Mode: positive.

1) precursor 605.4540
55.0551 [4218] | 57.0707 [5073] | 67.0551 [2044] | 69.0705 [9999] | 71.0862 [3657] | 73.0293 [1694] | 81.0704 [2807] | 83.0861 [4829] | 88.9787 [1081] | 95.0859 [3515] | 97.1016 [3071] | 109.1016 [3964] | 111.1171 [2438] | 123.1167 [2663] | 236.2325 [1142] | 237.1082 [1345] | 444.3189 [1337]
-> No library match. Formula: undetermined. Small ions: 109.1016 C8H13+, 83.0861 C6H11+, 69.0705 C5H9+. Eluted at 20.1 min.

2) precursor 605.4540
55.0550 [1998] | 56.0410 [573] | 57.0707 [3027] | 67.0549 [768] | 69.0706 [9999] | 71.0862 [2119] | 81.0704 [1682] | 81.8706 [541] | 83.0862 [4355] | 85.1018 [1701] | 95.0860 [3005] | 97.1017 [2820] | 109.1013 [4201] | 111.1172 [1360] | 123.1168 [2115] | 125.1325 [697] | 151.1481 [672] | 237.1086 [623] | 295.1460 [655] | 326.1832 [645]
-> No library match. Formula: undetermined. Small ions: 109.1013 C8H13+, 83.0862 C6H11+, 69.0706 C5H9+. Eluted at 20.2 min.

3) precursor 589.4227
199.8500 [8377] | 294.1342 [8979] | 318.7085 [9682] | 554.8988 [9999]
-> Ion formula probably C32H62O7P+. This scan alone may not settle the call. Eluted at 20.2 min.

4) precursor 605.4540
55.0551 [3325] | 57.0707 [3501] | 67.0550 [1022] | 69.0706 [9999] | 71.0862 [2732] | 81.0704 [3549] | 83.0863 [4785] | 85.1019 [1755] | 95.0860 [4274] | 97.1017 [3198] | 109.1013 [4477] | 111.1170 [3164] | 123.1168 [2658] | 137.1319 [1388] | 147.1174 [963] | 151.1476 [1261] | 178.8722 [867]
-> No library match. Ranked ion formulas (unconfirmed): C33H66O7P+ 0.65. If right, neutral C33H65O7P, [M+H]+. Assuming C33H66O7P+: fragment formulas: 109.1013 C8H13+, 95.0860 C7H11+, 83.0863 C6H11+, 69.0706 C5H9+. Eluted at 20.2 min.

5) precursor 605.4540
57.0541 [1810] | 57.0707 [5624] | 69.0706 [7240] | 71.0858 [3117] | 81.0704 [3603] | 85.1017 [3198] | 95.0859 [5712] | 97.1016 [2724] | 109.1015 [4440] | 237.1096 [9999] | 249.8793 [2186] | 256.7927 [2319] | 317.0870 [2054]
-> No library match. Formula: undetermined. Small ions: 109.1015 C8H13+, 95.0859 C7H11+, 69.0706 C5H9+. Eluted at 20.3 min.

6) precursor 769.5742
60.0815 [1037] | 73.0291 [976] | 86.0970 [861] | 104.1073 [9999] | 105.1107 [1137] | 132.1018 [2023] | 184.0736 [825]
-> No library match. Formula: undetermined. Small ions: 104.1073 C5H14NO+, 86.0970 C5H12N+, 73.0291 C3H5O2+. Eluted at 20.5 min.

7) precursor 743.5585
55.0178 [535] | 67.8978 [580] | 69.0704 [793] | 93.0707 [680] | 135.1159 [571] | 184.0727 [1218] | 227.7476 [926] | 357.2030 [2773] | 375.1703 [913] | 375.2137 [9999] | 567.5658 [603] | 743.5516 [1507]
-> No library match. Formula: undetermined. Small ions: 93.0707 C7H9+, 69.0704 C5H9+, 55.0178 C3H3O+. Eluted at 20.5 min.

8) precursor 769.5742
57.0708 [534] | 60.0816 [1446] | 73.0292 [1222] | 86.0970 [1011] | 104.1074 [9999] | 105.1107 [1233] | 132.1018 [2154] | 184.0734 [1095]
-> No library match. Formula: undetermined. Small ions: 104.1074 C5H14NO+, 86.0970 C5H12N+, 73.0292 C3H5O2+. Eluted at 20.5 min.

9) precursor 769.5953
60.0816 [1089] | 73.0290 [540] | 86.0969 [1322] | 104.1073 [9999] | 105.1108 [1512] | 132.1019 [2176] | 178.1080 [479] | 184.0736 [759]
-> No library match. Formula: undetermined. Small ions: 104.1073 C5H14NO+, 86.0969 C5H12N+, 73.0290 C3H5O2+. Eluted at 20.5 min.

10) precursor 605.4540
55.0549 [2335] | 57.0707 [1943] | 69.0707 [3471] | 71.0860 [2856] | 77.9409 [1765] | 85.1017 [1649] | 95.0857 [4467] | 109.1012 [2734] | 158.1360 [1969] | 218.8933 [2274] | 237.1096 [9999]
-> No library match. Formula: undetermined. Small ions: 109.1012 C8H13+, 95.0857 C7H11+, 71.0860 C5H11+. Eluted at 20.6 min.

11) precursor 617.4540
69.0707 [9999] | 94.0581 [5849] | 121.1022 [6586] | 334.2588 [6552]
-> Fragments: 121.1022 C9H13+, 69.0707 C5H9+. Tentatively the lipid PA O-31:2 (C34H65O7P, [M+H]+). Eluted at 20.6 min.

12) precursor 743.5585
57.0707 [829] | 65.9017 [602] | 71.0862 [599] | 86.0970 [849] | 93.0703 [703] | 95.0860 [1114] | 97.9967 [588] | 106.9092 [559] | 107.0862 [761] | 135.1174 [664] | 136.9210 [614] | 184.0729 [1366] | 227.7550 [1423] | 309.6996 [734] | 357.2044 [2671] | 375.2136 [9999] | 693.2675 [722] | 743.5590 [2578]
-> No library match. Formula: undetermined. Small ions: 107.0862 C8H11+, 95.0860 C7H11+, 86.0970 C5H12N+. Eluted at 20.6 min.

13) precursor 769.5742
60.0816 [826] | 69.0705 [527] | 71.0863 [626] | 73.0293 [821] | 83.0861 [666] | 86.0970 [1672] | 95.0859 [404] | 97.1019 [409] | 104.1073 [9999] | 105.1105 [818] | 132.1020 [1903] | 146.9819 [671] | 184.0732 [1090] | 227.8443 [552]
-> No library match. Formula: undetermined. Small ions: 132.1020 C6H14NO2+, 104.1073 C5H14NO+, 86.0970 C5H12N+. Eluted at 20.6 min.

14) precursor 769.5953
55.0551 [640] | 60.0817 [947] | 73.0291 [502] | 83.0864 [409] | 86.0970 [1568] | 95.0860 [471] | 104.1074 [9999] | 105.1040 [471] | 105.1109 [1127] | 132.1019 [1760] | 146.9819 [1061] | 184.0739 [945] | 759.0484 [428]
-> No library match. Formula: undetermined. Small ions: 104.1074 C5H14NO+, 86.0970 C5H12N+, 73.0291 C3H5O2+. Eluted at 20.6 min.

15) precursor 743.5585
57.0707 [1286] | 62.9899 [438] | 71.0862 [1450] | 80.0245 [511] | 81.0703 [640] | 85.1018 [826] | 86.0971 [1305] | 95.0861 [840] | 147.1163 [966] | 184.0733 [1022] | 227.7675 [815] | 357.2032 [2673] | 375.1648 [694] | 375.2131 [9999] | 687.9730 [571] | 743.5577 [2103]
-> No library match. Formula: undetermined. Small ions: 95.0861 C7H11+, 86.0971 C5H12N+, 71.0862 C5H11+. Eluted at 20.7 min.

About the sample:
Sample origin: Homo sapiens
Instrument: Q Exactive Plus
Extract: MTBE/methanol
Material: blood plasma
Clinical group: lean, no diabetes
Project: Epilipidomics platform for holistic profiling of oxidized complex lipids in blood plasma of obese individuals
